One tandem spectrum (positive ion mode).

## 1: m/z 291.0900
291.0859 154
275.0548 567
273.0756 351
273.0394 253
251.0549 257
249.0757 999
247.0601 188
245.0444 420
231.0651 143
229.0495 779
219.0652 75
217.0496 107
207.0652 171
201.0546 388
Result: Likely metal adduct ion. Observed at 1917 s.

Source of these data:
Organism or sample type: Aspergillus nidulans
Acquired on: Q Exactive
Preparation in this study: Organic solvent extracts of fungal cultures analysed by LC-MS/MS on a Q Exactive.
Strain: FGSC A4
Extract: organic solvent extract
Genotype: rpdA knockdown
Study: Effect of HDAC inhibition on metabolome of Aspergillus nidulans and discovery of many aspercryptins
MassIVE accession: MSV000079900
